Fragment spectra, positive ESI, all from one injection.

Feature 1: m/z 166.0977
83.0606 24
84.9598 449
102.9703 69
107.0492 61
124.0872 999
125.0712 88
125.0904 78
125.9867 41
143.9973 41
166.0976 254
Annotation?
Likely formula C8H11N3O ([M+H]+, ion C8H12N3O+). Confidence 0.85. RT = 7.0 min.
Chance of each structure for C8H11N3O [M+H]+: 8% N-(2,4-diaminophenyl)acetamide, CC(=O)Nc1ccc(N)cc1N; 5% CC(=O)Nc1cnc(C)nc1C (in silico); 3% N-(2,5-dimethylpyrimidin-4-yl)acetamide, CC(=O)Nc1nc(C)ncc1C (in silico); 84% something else
Peaks: 166.0976: C8H12N3O+ (precursor); 125.0712: C6H9N2O+ (loss of C2H3N); 124.0872: C6H10N3+ (loss of C2H2O); 107.0492: C7H7O+ (loss of CH5N3)

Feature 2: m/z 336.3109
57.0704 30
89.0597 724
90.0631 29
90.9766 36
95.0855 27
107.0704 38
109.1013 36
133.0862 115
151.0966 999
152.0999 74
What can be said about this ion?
[M+NH4]+ of C18H38O4; probably Triethylene Glycol Monododecyl Ether, CCCCCCCCCCCCOCCOCCOCCO or a near isomer. Confidence 0.78. RT = 7.0 min.
Chance of each structure for C18H38O4 [M+NH4]+: 78% Triethylene Glycol Monododecyl Ether, CCCCCCCCCCCCOCCOCCOCCO; 5% 2-[2-(2-dodecan-2-yloxyethoxy)ethoxy]ethanol, CCCCCCCCCCC(C)OCCOCCOCCO; 4% 2-[2-(2-dodecan-3-yloxyethoxy)ethoxy]ethanol, CCCCCCCCCC(CC)OCCOCCOCCO; 13% something else
Peaks: 151.0966: C6H15O4+

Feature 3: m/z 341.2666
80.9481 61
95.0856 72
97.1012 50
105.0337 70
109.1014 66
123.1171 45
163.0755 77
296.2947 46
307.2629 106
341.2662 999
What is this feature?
Best ion formula, uncertain: C18H38NaO4+. This ion alone may not settle the call. Confidence 0.56. RT = 7.0 min.
Peaks: 341.2662: C18H38NaO4+ (precursor); 123.1171: C9H15+; 109.1014: C8H13+; 97.1012: C7H13+; 95.0856: C7H11+

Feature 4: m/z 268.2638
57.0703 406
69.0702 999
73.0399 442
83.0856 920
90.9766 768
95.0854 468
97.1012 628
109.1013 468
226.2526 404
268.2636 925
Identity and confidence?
Best ion formula, uncertain: C17H34NO+. Confidence 0.88. RT = 7.0 min.
Peaks: 268.2636: C17H34NO+ (precursor); 226.2526: C15H32N+ (loss of C2H2O); 109.1013: C8H13+; 97.1012: C7H13+; 95.0854: C7H11+; 83.0856: C6H11+; 69.0702: C5H9+; 57.0703: C4H9+

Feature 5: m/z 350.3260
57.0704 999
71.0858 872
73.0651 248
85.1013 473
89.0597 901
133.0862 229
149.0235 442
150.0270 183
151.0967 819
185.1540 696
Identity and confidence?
[M+NH4]+ of C19H40O4; a weak lead is 2-[2-(2-tridecoxyethoxy)ethoxy]ethanol, CCCCCCCCCCCCCOCCOCCOCCO or something close to it. Likely class: Organooxygen compounds. Confidence 0.54. RT = 7.0 min.
Chance of each structure for C19H40O4 [M+NH4]+: 54% 2-[2-(2-tridecoxyethoxy)ethoxy]ethanol, CCCCCCCCCCCCCOCCOCCOCCO; 7% 2-[2-[2-(11-methyldodecoxy)ethoxy]ethoxy]ethanol, CC(C)CCCCCCCCCCOCCOCCOCCO; 39% something else
Peaks: 185.1540: C11H21O2+; 151.0967: C6H15O4+; 85.1013: C6H13+; 73.0651: C4H9O+; 71.0858: C5H11+; 57.0704: C4H9+

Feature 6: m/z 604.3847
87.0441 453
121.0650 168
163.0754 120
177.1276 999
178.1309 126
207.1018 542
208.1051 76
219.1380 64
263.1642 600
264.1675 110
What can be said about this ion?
Likely Cc1cc(CCC(=O)OCCOCCOCCOC(=O)CCc2cc(C)c(O)c(C(C)(C)C)c2)cc(C(C)(C)C)c1O (C34H50O8, [M+NH4]+). Confidence 0.85. RT = 7.0 min.
Chance of each structure for C34H50O8 [M+NH4]+: 85% Cc1cc(CCC(=O)OCCOCCOCCOC(=O)CCc2cc(C)c(O)c(C(C)(C)C)c2)cc(C(C)(C)C)c1O; 15% something else
Peaks: 263.1642: C16H23O3+ (*CCOC(=O)CCc1cc(C)c(O)c(C(C)(C)C)c1); 219.1380: C14H19O2+ (*C(=O)CCc1cc(C)c(O)c(C(C)(C)C)c1); 207.1018: C12H15O3+; 177.1276: C12H17O+ (*Cc1cc(C)c(O)c(C(C)(C)C)c1); 163.0754: C10H11O2+; 121.0650: C8H9O+; 87.0441: C4H7O2+

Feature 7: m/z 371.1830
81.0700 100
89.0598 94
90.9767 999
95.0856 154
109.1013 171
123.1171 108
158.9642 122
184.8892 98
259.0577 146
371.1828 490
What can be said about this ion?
Best ion formula, uncertain: C20H28NaO5+. Much of the strong signal is not assigned to this ion. RT = 7.1 min

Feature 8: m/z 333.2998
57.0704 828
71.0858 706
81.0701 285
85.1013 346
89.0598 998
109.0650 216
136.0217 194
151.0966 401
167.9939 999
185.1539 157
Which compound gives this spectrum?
Likely formula C19H40O4 ([M+H]+, ion C19H41O4+). Confidence 0.96. RT = 7.1 min.
Chance of each structure for C19H40O4 [M+H]+: 26% 2-[2-(2-tridecoxyethoxy)ethoxy]ethanol, CCCCCCCCCCCCCOCCOCCOCCO; 74% something else
Peaks: 151.0966: C6H15O4+; 109.0650: C7H9O+; 85.1013: C6H13+; 81.0701: C6H9+; 71.0858: C5H11+; 57.0704: C4H9+

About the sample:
Instrument: Q Exactive
Sample: run type: blank
Data set: Nicotine Feeding Response Metabolomics
Tags: nicotine, untargetted metabolomics
Repository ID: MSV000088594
